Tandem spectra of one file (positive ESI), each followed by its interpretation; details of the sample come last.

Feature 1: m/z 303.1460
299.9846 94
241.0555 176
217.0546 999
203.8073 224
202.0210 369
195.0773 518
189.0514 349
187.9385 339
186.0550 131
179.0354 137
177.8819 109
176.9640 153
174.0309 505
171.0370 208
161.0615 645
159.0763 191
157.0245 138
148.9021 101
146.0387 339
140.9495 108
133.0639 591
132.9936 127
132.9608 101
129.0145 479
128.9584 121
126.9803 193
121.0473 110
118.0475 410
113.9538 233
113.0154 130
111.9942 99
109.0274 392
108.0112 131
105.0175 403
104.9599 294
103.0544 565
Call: Fragments with one fitting formula: 103.0544 C8H7+. No formula scored well. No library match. It comes off at 1193 s.

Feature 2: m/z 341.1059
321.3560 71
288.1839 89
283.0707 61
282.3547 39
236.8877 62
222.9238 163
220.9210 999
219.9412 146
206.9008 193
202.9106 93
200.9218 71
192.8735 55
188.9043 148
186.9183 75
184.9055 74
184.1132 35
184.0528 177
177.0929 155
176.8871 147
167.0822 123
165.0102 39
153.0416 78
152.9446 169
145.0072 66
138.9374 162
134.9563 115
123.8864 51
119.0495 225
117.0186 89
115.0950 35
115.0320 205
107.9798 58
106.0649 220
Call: Fragments with one fitting formula: 117.0186 C4H5O4+. No formula scored well. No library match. It comes off at 1221 s.

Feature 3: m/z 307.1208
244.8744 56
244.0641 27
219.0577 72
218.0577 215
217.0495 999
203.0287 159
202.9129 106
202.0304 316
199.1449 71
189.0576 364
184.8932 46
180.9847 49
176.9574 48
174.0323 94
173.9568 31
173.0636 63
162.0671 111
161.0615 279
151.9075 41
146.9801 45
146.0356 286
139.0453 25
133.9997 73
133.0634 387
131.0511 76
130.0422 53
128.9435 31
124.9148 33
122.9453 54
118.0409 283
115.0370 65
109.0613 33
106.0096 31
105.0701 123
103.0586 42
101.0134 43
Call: Neutral losses: C6H10O4 to 161.0615. Fragments with one fitting formula: 105.0701 C8H9+. No formula scored well. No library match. It comes off at 1247 s.

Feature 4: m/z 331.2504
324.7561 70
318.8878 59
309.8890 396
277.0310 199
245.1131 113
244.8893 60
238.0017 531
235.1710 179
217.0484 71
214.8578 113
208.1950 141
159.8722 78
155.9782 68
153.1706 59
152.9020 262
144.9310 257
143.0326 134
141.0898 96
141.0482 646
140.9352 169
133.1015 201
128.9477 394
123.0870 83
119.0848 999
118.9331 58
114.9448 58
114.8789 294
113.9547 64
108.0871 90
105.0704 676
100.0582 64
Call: Fragments with one fitting formula: 105.0704 C8H9+. No formula scored well. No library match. It comes off at 1338 s.

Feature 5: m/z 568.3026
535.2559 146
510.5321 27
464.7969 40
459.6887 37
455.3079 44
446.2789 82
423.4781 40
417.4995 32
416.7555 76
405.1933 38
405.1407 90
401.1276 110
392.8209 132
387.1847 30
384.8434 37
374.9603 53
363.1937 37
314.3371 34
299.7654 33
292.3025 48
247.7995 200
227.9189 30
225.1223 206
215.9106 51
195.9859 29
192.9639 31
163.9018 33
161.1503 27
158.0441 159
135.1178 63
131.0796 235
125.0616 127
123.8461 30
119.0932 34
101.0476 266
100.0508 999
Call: Fragments with one fitting formula: 135.1178 C10H15+, 100.0508 C3H6N3O+. No formula scored well. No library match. It comes off at 1349 s.

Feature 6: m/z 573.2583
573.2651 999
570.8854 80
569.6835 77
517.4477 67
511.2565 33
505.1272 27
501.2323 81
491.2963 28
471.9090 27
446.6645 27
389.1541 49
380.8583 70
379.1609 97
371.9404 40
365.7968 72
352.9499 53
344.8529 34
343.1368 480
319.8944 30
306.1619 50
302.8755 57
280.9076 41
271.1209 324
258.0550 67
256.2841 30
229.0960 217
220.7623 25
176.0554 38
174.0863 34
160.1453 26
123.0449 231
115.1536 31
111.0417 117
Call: Fragments with one fitting formula: 160.1453 C7H18N3O+, 123.0449 C7H7O2+. No formula scored well. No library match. It comes off at 1351 s.

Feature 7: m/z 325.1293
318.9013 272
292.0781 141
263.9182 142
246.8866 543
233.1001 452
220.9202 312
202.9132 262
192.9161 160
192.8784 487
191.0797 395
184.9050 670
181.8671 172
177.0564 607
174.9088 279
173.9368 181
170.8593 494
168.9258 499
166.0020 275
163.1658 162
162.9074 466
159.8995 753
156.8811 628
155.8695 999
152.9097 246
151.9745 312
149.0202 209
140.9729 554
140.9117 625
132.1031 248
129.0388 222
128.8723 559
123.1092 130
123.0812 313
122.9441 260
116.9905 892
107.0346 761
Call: Fragments with one fitting formula: 123.0812 C8H11O+, 107.0346 C3H7O4+. No formula scored well. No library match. It comes off at 1379 s.

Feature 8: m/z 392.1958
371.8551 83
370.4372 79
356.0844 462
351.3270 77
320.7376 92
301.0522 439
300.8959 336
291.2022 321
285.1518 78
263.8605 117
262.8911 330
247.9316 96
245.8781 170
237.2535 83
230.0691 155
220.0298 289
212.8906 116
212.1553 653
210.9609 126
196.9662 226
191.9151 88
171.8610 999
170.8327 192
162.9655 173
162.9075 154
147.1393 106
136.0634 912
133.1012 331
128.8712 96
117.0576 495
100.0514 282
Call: Fragments with one fitting formula: 133.1012 C10H13+, 100.0514 C3H6N3O+. No formula scored well. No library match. It comes off at 1385 s.

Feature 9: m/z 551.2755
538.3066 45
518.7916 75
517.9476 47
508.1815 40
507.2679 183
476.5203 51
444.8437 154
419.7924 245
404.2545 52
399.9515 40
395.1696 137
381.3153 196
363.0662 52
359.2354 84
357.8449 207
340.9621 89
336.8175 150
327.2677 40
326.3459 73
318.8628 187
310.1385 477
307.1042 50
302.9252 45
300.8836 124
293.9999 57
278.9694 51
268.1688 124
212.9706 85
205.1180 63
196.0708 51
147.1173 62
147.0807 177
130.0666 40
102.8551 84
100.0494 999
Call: Fragments with one fitting formula: 147.1173 C11H15+, 147.0807 C10H11O+. No formula scored well. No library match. It comes off at 1429 s.

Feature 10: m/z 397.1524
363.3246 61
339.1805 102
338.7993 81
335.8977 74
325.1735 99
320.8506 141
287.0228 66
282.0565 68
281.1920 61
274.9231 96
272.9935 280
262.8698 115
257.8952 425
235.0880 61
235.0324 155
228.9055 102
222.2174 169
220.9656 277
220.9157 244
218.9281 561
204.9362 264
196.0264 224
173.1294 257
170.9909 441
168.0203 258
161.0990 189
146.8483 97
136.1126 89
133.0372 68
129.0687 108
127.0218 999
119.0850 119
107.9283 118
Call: Fragments with one fitting formula: 173.1294 C8H17N2O2+, 136.1126 C9H14N+. No formula scored well. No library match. It comes off at 1541 s.

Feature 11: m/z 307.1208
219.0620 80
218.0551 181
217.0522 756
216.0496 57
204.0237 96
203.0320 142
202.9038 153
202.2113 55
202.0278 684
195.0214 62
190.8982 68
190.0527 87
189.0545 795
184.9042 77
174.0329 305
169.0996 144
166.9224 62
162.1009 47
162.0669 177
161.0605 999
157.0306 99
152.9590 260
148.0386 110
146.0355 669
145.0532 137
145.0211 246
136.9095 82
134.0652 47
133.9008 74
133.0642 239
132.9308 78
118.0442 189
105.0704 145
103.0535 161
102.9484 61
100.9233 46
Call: Fragments with one fitting formula: 105.0704 C8H9+. Ranked ion formulas (unconfirmed): C17H15N4O2+, score 0.13. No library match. It comes off at 1617 s.

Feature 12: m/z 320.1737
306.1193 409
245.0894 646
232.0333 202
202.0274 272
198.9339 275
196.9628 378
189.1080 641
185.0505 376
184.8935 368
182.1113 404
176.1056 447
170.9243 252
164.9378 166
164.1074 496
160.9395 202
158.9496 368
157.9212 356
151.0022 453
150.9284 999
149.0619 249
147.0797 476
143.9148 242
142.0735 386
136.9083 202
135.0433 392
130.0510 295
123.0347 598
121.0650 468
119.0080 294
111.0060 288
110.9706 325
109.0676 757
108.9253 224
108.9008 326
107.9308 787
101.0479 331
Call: Fragments with one fitting formula: 164.1074 C10H14NO+, 121.0650 C8H9O+. No formula scored well. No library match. It comes off at 1638 s.

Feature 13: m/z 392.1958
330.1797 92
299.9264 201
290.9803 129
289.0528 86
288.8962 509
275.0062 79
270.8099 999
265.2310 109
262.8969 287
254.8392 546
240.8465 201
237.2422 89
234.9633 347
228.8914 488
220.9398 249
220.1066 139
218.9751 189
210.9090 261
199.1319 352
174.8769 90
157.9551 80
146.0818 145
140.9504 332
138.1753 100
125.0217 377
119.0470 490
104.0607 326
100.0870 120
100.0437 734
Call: Fragments with one fitting formula: 146.0818 C6H12NO3+, 100.0870 C4H10N3+. No formula scored well. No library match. It comes off at 1646 s.

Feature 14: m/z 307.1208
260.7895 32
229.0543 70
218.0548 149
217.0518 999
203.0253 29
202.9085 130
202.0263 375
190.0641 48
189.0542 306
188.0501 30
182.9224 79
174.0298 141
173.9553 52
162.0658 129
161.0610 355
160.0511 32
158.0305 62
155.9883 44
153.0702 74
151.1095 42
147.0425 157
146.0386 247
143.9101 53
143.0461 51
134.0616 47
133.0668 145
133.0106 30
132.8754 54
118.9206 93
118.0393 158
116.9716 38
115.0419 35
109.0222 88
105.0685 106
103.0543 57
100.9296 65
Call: Neutral losses: C6H10O4 to 161.0610. Fragments with one fitting formula: 103.0543 C8H7+. No formula scored well. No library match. It comes off at 1710 s.

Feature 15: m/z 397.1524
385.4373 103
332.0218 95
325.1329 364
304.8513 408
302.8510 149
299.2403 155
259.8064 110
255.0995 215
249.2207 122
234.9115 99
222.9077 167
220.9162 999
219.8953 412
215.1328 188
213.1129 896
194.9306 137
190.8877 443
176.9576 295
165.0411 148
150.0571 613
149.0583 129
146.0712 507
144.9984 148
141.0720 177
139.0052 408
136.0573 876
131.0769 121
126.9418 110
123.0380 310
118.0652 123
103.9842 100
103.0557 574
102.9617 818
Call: Fragments with one fitting formula: 165.0411 C6H5N4O2+, 118.0652 C8H8N+. No formula scored well. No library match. It comes off at 1743 s.

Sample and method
Listed for the study as a whole: Human, Rat, Mouse, Monkey
Acquired on: 6530 QTOF/MS
Time: 4 h
Material: liver microsomes
Dataset: sildenafil citrate in vitro metabolism data at human, rat, mouse, monkey, dog microsome
Accession: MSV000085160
